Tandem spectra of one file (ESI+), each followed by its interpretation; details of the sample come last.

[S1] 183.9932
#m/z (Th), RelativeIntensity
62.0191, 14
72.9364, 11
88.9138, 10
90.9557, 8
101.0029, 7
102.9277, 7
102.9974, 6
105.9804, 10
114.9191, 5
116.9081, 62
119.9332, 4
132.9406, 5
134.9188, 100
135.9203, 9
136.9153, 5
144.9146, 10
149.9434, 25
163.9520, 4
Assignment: Reads as inorganic or metal-containing ion. (p = 0.65). It comes off at 47 s.

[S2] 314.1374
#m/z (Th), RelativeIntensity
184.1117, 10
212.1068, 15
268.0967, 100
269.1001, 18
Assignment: Fragment formulas: 268.0967 C16H14NO3+, 212.1068 C14H14NO+, 184.1117 C13H14N+. Likely Coumarin 314, CCOC(=O)c1cc2cc3c4c(c2oc1=O)CCCN4CCC3 (C18H19NO4, [M+H]+). Likely class: Coumarins and derivatives. (p = 0.84). It comes off at 336 s.
Structure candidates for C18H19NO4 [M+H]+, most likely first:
- Coumarin 314, CCOC(=O)c1cc2cc3c4c(c2oc1=O)CCCN4CCC3: 0.84
- none of these: 0.16

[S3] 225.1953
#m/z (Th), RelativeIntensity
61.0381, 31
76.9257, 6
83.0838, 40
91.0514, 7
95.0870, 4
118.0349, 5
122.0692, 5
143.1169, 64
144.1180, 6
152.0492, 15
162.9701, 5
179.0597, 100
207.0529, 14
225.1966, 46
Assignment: Tentative composition C13H25N2O+. Some main peaks are unassigned, so the spectrum may be mixed. It comes off at 299 s.

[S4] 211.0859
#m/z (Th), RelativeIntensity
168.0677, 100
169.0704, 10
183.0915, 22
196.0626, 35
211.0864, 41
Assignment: Likely Pyocyanin, C[n+]1c2ccccc2nc2c([O-])cccc21 (C13H10N2O, [M+H]+). Likely class: Diazanaphthalenes. (p = 0.89). It comes off at 67 s.
Structure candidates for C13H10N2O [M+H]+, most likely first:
- Pyocyanin, C[n+]1c2ccccc2nc2c([O-])cccc21: 0.89
- none of these: 0.11

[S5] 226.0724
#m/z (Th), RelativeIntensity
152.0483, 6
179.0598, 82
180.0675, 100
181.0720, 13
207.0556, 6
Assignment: Likely calcium adduct ion: CaC6H18O6+. This scan alone may not settle the call. (p = 0.81). It comes off at 294 s.

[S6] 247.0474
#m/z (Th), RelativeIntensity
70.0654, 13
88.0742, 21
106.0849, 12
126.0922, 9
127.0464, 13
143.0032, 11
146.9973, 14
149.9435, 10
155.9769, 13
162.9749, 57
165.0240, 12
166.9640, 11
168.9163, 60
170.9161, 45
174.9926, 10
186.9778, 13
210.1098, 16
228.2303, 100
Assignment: Ion formula C13H8N2NaO2+; adduct and structure open. Another ion of the same compound would help confirm this. It comes off at 257 s.

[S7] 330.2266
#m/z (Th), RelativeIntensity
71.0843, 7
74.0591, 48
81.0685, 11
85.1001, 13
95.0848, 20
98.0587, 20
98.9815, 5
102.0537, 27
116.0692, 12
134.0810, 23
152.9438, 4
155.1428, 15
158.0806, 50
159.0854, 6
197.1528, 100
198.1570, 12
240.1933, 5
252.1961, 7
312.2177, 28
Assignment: Tentatively methyl (2S)-4-hydroxy-2-(3-oxododecanoylamino)butanoate, CCCCCCCCCC(=O)CC(=O)NC(CCO)C(=O)OC (C17H31NO5, [M+H]+). Likely class: Carboxylic acids and derivatives. (p = 0.58). It comes off at 343 s.
Structure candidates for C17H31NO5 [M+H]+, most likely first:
- methyl (2S)-4-hydroxy-2-(3-oxododecanoylamino)butanoate, CCCCCCCCCC(=O)CC(=O)NC(CCO)C(=O)OC: 0.58
- 4-hydroxy-2-(3-oxotridecanoylamino)butanoic acid, CCCCCCCCCCC(=O)CC(=O)NC(CCO)C(=O)O: 0.07
- none of these: 0.35

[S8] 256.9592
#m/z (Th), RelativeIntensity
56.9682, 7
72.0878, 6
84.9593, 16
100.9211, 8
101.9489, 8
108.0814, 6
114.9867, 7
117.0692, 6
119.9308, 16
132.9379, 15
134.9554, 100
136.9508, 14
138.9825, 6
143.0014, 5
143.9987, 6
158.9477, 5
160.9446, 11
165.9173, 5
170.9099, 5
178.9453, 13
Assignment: Reads as inorganic or metal-containing ion. (p = 0.65). It comes off at 115 s.

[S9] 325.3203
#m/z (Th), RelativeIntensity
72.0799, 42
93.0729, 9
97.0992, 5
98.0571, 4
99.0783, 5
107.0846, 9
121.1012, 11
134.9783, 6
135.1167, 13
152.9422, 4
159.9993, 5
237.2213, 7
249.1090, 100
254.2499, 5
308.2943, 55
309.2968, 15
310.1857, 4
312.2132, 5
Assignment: Fragments: 308.2943 C20H38NO+, 237.2213 C16H29O+, 135.1167 C10H15+, 121.1012 C9H13+, 107.0846 C8H11+, 72.0799 C4H10N+. C20H41N2O+; most likely C20H40N2O as [M+H]+. No structure assigned. (p = 0.77). It comes off at 348 s.

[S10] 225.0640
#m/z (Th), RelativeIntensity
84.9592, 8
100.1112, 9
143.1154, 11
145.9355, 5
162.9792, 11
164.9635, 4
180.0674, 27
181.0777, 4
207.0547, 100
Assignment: Likely phenazine-1-carboxylic acid, O=C(O)c1cccc2nc3ccccc3nc12 (C13H8N2O2, [M+H]+). This scan alone may not settle the call. (p = 0.81). It comes off at 298 s.
Structure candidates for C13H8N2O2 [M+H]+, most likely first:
- phenazine-1-carboxylic acid, O=C(O)c1cccc2nc3ccccc3nc12: 0.81
- none of these: 0.19

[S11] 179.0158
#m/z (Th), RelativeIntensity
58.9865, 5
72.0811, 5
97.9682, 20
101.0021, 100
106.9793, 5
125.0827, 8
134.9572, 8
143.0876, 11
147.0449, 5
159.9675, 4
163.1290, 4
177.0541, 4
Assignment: Tentative composition C4H12NaO2S2+. Another ion of the same compound would help confirm this. (p = 0.57). It comes off at 206 s.

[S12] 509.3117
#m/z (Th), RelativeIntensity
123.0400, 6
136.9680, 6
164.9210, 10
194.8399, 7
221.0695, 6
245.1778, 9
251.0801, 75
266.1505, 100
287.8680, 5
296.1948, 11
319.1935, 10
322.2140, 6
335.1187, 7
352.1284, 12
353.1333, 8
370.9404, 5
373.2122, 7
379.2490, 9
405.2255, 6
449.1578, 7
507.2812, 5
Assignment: Likely HHQ, CCCCCCCc1cc(=O)c2ccccc2[nH]1 (C16H21NO, [2M+Na]+). Another ion of the same compound would help confirm this. (p = 0.79). It comes off at 307 s.

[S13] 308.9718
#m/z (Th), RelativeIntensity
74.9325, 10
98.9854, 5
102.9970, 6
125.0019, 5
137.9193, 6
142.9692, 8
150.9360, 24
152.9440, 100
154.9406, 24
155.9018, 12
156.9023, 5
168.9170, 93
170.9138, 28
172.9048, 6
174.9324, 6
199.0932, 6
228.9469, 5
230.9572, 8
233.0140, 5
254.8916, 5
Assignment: Reads as inorganic or metal-containing ion. (p = 0.80). It comes off at 50 s.

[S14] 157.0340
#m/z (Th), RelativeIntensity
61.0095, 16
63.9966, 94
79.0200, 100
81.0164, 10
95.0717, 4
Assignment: Tentative composition C4H13O2S2+. The call may need more than this one scan. It comes off at 242 s.

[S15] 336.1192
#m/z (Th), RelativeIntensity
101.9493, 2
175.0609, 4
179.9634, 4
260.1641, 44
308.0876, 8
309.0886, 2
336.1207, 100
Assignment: Ion formula C18H19NNaO4+; adduct and structure open. Another ion of the same compound would help confirm this. It comes off at 336 s.

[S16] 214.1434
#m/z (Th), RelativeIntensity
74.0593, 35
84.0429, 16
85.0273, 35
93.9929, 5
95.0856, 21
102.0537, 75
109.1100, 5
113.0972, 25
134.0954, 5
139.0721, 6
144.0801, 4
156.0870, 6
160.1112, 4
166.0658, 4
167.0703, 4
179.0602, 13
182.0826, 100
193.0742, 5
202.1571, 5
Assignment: Ion formula C11H20NO3+; adduct and structure open. (p = 0.92). It comes off at 231 s.

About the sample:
Acquired on: impact
Run details: run type: standard; material: Pseudomonas aeruginosa secondary metabolite standards (PA mix)
Project: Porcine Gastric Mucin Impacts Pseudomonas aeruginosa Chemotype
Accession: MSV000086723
